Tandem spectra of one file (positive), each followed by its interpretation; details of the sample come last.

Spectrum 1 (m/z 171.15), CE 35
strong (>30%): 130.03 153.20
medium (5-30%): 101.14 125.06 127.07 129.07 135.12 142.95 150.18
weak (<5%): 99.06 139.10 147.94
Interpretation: Best ion formula, uncertain: C9H19N2O+. A better scan would help confirm this. tR 20.5 min.

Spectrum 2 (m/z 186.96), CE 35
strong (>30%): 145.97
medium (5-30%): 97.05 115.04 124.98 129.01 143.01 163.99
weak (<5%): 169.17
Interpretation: Likely inorganic or metal-containing ion. A better scan would help confirm this. tR 20.5 min.

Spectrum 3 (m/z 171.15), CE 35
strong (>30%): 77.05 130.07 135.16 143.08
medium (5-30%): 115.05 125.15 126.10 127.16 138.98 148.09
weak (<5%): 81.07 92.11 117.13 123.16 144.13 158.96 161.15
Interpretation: Best ion formula, uncertain: C9H19N2O+. A better scan would help confirm this. tR 20.6 min.

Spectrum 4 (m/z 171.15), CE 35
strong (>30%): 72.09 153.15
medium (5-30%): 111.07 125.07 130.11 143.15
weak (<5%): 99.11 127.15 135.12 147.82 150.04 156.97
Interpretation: Best ion formula, uncertain: C9H19N2O+. A better scan would help confirm this. tR 20.6 min.

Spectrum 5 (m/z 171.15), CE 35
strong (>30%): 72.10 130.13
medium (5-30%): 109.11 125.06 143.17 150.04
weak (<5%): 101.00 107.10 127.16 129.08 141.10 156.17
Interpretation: Best ion formula, uncertain: C9H19N2O+. A better scan would help confirm this. tR 20.7 min.

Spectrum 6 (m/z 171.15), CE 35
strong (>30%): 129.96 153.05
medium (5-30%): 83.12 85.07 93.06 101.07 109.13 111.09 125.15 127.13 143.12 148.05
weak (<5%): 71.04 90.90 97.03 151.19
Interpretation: Best ion formula, uncertain: C9H19N2O+. A better scan would help confirm this. tR 21.0 min.

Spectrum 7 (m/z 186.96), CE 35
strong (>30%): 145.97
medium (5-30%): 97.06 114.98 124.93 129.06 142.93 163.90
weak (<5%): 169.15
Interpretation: Likely inorganic or metal-containing ion. tR 21.0 min.

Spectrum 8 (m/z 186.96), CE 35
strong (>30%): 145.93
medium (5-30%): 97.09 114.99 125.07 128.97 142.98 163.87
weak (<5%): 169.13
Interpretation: Likely inorganic or metal-containing ion. A better scan would help confirm this. tR 21.3 min.

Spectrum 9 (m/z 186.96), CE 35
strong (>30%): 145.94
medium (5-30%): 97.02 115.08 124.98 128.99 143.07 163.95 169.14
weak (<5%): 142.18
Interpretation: Likely inorganic or metal-containing ion. A better scan would help confirm this. tR 21.3 min.

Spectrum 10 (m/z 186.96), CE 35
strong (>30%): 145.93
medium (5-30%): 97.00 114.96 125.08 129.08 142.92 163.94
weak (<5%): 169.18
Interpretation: Likely inorganic or metal-containing ion. A better scan would help confirm this. tR 21.4 min.

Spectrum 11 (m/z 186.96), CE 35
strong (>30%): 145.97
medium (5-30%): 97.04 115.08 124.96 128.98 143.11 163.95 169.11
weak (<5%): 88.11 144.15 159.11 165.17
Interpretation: Likely inorganic or metal-containing ion. A better scan would help confirm this. tR 21.4 min.

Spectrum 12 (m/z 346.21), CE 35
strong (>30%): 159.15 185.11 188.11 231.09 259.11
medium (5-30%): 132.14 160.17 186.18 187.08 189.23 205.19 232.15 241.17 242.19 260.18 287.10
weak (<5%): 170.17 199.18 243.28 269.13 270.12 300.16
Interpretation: Likely CCC1(c2ccccc2)C(=O)NC(=O)N(CC[N+](C)(CC)CC)C1=O (C19H28N3O3, [M]+). tR 21.6 min.
Chance of each structure for C19H28N3O3 [M]+: 71% CCC1(c2ccccc2)C(=O)NC(=O)N(CC[N+](C)(CC)CC)C1=O; 29% other

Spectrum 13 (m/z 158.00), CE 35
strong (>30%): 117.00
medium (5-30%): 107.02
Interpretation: Likely inorganic or metal-containing ion. A better scan would help confirm this. tR 22.9 min.

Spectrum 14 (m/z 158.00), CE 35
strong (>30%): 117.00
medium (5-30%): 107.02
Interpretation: Likely inorganic or metal-containing ion. A better scan would help confirm this. tR 24.2 min.

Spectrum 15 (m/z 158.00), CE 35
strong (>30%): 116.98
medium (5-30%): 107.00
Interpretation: Likely inorganic or metal-containing ion. A better scan would help confirm this. tR 24.3 min.

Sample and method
Listed for the study as a whole: Physcomitrium patens, blank sample
Instrument: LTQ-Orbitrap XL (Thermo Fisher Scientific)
This injection: tissue: gametophore; organism: Physcomitrium patens; treatment: 18O treatment; strain: Gransden
Dataset: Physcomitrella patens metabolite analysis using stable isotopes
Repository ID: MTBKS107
